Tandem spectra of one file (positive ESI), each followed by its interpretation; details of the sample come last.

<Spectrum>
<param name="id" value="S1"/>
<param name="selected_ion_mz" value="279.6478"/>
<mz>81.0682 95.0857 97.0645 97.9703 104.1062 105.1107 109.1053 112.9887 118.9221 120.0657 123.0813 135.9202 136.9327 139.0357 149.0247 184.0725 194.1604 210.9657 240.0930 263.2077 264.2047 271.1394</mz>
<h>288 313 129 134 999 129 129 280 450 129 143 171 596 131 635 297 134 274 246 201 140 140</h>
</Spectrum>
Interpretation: No formula scored well. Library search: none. Retention time: 5.0 min.

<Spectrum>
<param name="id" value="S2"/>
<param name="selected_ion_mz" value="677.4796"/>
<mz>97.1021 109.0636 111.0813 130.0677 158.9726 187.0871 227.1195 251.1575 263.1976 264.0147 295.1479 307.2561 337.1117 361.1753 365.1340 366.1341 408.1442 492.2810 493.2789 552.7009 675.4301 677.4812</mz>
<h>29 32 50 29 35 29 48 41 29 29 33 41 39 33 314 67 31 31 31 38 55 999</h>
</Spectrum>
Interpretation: Low-mass fragments fit 111.0813 C7H11O+. No formula scored well. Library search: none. Retention time: 6.8 min.

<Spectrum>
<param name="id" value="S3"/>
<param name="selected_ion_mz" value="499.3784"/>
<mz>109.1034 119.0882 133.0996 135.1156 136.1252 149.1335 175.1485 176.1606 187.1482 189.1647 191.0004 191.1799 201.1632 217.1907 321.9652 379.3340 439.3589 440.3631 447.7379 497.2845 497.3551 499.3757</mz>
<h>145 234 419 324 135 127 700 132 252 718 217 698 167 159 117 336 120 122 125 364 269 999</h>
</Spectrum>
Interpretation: Low-mass fragments fit 149.1335 C11H17+. No formula scored well. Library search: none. Retention time: 7.1 min.

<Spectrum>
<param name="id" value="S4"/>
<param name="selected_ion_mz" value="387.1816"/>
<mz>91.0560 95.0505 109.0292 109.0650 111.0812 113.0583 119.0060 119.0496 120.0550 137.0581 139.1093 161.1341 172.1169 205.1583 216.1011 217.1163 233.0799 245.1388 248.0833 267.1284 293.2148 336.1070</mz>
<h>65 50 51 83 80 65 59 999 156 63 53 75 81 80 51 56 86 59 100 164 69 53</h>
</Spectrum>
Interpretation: Likely formula C22H26O6 ([M+H]+, ion C22H27O6+). Retention time: 4.5 min.
Annotated peaks: 109.0292: C6H5O2+; 109.0650: C7H9O+; 111.0812: C7H11O+; 119.0496: C8H7O+; 205.1583: C14H21O+ (loss of C8H6O5); 245.1388: C12H21O5+ (loss of C10H6O)

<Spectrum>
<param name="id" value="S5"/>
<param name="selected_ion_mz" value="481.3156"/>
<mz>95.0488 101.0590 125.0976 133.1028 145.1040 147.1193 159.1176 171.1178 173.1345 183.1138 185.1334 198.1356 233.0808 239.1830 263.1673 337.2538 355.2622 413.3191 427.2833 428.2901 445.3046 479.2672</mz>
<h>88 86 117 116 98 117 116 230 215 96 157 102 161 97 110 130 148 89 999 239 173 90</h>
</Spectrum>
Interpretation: Losses from the precursor: 3 H2O to 427.2833. Low-mass fragments fit 171.1178 C13H15+, 159.1176 C12H15+. No formula scored well. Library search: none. Retention time: 4.2 min.

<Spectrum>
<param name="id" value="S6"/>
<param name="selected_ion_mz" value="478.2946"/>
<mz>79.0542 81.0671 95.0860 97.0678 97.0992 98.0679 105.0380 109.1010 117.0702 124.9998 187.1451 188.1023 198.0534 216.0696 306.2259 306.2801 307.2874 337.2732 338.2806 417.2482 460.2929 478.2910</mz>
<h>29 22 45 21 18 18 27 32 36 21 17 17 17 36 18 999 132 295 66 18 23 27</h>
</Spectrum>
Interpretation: Tentatively GP-NAE 18:2, CCCCCC=CCC=CCCCCCCCC(=O)NCCOP(=O)(O)OCC(O)CO or a related isomer (C23H44NO7P, [M+H]+). Retention time: 4.9 min.
Possible structures for C23H44NO7P [M+H]+ (probability): GP-NAE 18:2, CCCCCC=CCC=CCCCCCCCC(=O)NCCOP(=O)(O)OCC(O)CO (53%); not listed (47%)
Annotated peaks: 95.0860: C7H11+; 306.2801: C20H36NO+ (loss of C3H9O6P); 478.2910: C23H45NO7P+ precursor

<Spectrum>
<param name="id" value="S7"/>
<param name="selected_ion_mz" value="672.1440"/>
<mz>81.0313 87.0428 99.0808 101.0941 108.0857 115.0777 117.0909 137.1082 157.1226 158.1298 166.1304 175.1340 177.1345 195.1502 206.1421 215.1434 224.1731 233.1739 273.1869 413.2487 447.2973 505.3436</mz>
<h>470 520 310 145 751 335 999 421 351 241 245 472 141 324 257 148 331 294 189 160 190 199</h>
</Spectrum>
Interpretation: Low-mass fragments fit 157.1226 C9H17O2+, 137.1082 C8H13N2+, 117.0909 C6H13O2+, 99.0808 C6H11O+. No formula scored well. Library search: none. Retention time: 8.4 min.

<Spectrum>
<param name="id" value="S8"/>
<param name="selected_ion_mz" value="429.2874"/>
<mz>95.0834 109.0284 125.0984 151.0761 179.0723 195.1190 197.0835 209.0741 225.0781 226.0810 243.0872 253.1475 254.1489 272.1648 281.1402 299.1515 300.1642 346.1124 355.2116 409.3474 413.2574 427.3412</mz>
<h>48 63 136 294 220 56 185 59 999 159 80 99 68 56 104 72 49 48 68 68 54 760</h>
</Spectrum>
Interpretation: Low-mass fragments fit 151.0761 C9H11O2+, 109.0284 C6H5O2+. No formula scored well. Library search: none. Retention time: 6.6 min.

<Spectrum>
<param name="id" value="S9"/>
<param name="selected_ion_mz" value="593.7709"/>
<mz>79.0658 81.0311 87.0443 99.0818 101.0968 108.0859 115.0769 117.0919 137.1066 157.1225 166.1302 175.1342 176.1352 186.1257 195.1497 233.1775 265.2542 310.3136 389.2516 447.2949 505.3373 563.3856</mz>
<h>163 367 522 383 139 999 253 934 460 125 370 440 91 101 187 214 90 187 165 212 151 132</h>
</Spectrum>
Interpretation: Low-mass fragments fit 157.1225 C9H17O2+, 117.0919 C6H13O2+, 101.0968 C6H13O+, 87.0443 C4H7O2+. No formula scored well. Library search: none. Retention time: 9.4 min.

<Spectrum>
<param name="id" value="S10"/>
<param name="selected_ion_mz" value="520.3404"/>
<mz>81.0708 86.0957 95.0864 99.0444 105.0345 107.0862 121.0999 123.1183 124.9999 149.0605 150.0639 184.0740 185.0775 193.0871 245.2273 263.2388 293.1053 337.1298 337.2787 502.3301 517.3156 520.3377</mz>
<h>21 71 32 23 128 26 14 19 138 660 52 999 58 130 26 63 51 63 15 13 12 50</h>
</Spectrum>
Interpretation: Likely formula C26H50NO7P ([M+H]+, ion C26H51NO7P+). Retention time: 4.8 min.
Annotated peaks: 86.0957: C5H12N+; 105.0345: C7H5O+; 124.9999: C2H6O4P+; 149.0605: C9H9O2+; 184.0740: C5H15NO4P+; 193.0871: C11H13O3+; 520.3377: C26H51NO7P+ precursor

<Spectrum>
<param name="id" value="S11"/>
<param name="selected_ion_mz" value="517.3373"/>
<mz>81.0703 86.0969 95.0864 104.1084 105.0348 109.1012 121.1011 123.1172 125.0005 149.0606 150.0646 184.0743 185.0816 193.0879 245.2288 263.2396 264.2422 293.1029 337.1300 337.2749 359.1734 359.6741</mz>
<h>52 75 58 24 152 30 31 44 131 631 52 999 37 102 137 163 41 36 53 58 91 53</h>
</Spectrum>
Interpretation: Low-mass fragments fit 95.0864 C7H11+, 86.0969 C5H12N+, 81.0703 C6H9+. No formula scored well. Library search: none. Retention time: 4.8 min.

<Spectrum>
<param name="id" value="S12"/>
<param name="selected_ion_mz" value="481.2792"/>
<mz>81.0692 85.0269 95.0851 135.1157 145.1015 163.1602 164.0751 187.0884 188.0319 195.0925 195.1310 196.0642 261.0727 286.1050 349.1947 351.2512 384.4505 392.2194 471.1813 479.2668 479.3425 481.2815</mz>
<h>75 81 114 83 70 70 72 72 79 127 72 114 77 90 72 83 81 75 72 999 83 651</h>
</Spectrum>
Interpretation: Low-mass fragments fit 145.1015 C11H13+. No formula scored well. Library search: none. Retention time: 7.1 min.

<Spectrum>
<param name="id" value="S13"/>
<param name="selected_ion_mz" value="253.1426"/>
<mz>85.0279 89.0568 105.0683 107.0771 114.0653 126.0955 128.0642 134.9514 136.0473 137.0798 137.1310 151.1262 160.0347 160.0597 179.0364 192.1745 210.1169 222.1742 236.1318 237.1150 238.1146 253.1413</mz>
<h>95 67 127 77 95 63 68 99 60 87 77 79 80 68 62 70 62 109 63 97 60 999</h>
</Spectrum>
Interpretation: Ion formula probably C12H22NaO4+. This spectrum alone may not be enough to confirm it. Retention time: 3.0 min.

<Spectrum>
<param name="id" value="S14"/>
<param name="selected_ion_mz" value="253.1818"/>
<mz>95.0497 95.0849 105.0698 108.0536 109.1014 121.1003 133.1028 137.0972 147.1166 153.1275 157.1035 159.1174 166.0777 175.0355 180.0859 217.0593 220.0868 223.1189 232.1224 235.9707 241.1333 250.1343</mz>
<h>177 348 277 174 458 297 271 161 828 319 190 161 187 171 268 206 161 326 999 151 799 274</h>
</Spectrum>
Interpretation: Low-mass fragments fit 153.1275 C10H17O+, 109.1014 C8H13+, 95.0497 C6H7O+. No formula scored well. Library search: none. Retention time: 3.3 min.

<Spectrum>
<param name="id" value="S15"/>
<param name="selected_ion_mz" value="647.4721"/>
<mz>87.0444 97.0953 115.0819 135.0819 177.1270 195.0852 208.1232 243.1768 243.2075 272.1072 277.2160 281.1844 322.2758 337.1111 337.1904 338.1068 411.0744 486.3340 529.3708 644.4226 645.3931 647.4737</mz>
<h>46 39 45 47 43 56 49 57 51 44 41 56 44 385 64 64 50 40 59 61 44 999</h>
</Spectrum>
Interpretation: Low-mass fragments fit 87.0444 C4H7O2+. No formula scored well. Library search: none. Retention time: 6.6 min.

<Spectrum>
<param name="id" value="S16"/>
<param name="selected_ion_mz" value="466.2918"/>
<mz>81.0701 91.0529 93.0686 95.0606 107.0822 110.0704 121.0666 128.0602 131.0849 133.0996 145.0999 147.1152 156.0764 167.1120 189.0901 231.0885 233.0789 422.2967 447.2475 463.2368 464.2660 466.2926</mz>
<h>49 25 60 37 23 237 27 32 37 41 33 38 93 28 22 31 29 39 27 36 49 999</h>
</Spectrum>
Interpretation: Low-mass fragments fit 107.0822 C3H11N2O2+, 95.0606 C5H7N2+, 81.0701 C6H9+. No formula scored well. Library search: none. Retention time: 3.1 min.

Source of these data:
Organism or sample type: Homo sapiens
Instrument: maXis
Study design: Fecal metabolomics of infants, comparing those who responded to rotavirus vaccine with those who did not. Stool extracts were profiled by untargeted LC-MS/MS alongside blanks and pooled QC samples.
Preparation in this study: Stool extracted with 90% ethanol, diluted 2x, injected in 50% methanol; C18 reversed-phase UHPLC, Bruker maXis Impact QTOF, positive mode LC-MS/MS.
Run details: cesarean delivery: No; treatment: antibiotic use: <6 months; material: stool; extract: 90% ethanol; clinical group: rotavirus vaccine non-responder
Study: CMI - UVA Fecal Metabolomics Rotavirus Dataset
Keywords: CMI, GNPS, Fecal, Metabolomics
Accession: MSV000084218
